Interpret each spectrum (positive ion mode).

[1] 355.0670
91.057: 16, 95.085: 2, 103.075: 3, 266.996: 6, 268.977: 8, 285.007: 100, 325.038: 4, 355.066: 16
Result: Likely siloxane background ion. Confidence 0.95. Retention time: 3.2 min.

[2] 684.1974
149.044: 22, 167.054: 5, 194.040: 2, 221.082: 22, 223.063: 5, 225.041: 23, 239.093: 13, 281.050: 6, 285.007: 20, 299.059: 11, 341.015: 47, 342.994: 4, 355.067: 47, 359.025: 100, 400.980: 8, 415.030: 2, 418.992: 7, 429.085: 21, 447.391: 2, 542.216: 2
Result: Likely siloxane background ion. Confidence 0.95. Retention time: 3.6 min.

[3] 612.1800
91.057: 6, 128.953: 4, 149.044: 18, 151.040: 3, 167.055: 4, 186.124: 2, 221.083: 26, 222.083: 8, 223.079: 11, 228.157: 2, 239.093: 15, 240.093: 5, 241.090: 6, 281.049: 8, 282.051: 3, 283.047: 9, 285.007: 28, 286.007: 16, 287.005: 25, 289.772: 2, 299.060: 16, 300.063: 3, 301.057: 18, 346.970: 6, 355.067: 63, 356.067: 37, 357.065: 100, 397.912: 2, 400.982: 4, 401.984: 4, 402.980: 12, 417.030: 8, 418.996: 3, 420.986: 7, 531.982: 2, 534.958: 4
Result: Likely siloxane background ion. This scan alone may not settle the call. Confidence 0.90. Retention time: 3.7 min.

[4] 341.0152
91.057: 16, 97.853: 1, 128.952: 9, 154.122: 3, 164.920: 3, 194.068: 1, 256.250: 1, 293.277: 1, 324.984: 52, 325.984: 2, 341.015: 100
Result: Likely inorganic or metal-containing ion. Confidence 0.80. Retention time: 3.8 min.

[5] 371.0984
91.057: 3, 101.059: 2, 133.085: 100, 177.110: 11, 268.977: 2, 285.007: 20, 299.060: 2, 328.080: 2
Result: Likely siloxane background ion. Confidence 0.95. Retention time: 3.9 min.

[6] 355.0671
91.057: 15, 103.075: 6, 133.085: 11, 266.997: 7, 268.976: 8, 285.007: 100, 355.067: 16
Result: Likely siloxane background ion. Confidence 0.95. Retention time: 4.3 min.

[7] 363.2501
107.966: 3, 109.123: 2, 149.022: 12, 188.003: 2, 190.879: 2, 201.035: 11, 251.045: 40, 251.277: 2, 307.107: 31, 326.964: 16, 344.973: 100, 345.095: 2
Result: Tentative composition C22H35O4+. Some main peaks are unassigned, so the spectrum may be mixed. Retention time: 4.3 min.

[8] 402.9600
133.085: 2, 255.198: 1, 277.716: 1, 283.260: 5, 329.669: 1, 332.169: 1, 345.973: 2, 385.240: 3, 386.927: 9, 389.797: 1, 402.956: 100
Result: Likely inorganic or metal-containing ion. This scan alone may not settle the call. Confidence 0.78. Retention time: 4.4 min.

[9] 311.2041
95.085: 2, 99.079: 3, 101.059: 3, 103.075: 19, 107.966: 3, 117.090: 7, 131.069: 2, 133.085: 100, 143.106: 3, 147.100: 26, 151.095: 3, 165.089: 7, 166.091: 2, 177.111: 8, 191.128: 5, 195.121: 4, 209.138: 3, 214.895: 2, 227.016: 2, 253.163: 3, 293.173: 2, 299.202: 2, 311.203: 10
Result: Likely formula C14H30O7 ([M+H]+, ion C14H31O7+). Likely class: Organooxygen compounds. Confidence 0.88. Retention time: 4.5 min.
Chance of each structure for C14H30O7 [M+H]+: 0.24 COCCOCCOCCOCCOCCOCCOC | 0.06 OCCCOCCOCCOCCOCCOCCCO | 0.03 CC(O)COC(C)COCCOCCOCCOCCO (in silico) | 0.03 CC(O)COCCOCCOCCOCCOCC(C)O (in silico) | 0.64 not listed
Annotated peaks: 311.203: C14H31O7+ precursor | 195.121: C8H19O5+ | 177.111: C8H17O4+ | 165.089: C10H13O2+ | 147.100: C7H15O3+ | 133.085: C6H13O3+ | 117.090: C6H13O2+ | 103.075: C5H11O2+

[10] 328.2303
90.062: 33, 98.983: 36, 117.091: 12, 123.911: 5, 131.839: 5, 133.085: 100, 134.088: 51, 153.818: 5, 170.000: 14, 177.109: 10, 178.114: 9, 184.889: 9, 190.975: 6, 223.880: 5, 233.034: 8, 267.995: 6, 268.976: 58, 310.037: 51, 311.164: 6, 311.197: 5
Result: Tentative composition C14H34NO7+. Another ion of the same compound would help confirm this. Retention time: 4.5 min.

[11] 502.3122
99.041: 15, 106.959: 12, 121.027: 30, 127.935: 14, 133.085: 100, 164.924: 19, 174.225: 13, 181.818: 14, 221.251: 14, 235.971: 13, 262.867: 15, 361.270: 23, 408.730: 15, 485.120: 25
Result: Tentative composition C29H44NO6+. This scan alone may not settle the call. Retention time: 4.6 min.

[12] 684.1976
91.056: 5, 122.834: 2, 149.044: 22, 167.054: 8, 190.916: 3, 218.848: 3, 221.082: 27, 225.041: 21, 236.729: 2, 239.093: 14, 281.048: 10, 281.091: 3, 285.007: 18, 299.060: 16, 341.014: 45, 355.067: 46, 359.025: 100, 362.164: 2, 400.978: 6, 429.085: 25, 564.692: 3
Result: Likely siloxane background ion. Confidence 0.95. Retention time: 4.7 min.

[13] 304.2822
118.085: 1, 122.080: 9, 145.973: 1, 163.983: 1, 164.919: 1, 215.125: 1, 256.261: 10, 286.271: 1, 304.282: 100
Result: Tentatively N,N-bis(2-hydroxyethyl)tridecan-1-amine oxide, CCCCCCCCCCCCC[N+]([O-])(CCO)CCO or a related isomer (C17H37NO3, [M+H]+). Likely class: Organonitrogen compounds. Confidence 0.52. Retention time: 4.9 min.
Chance of each structure for C17H37NO3 [M+H]+: 0.38 N,N-bis(2-hydroxyethyl)tridecan-1-amine oxide, CCCCCCCCCCCCC[N+]([O-])(CCO)CCO | 0.62 not listed
Annotated peaks: 304.282: C17H38NO3+ precursor | 286.271: C17H36NO2+ loss of H2O | 256.261: C16H34NO+ loss of CH4O2 | 122.080: C4H12NO3+ | 118.085: C5H12NO2+

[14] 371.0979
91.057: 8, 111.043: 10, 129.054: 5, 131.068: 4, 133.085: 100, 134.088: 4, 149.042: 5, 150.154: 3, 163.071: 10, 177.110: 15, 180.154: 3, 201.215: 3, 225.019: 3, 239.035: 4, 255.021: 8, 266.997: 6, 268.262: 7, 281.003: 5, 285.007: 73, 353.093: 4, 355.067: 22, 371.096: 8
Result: Likely siloxane background ion. Confidence 0.95. Retention time: 5.0 min.

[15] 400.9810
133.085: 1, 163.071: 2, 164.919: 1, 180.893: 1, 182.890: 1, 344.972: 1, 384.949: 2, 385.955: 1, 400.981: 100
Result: Likely inorganic or metal-containing ion. Confidence 0.65. Retention time: 5.0 min.

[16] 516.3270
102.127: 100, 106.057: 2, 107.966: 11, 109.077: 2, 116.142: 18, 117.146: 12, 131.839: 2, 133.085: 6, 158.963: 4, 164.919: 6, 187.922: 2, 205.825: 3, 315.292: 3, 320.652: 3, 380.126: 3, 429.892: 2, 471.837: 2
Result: Low-mass fragments fit 133.085 C6H13O3+, 116.142 C7H18N+, 102.127 C6H16N+. Tentative formulas, best first: C30H46NO6+ (score 0.21, explains 38%). Retention time: 5.1 min.

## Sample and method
Species: Homo sapiens
Acquired on: LTQ Orbitrap Velos
Preparation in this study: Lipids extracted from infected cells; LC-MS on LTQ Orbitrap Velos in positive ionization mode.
Treatment: icSARS-CoV infection
Strain: 2B4
Method: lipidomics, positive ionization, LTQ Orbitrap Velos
Time: 36 h post-infection
Dose: MOI 5
Material: cells
Data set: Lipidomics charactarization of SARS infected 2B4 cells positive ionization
Keywords: proteomics
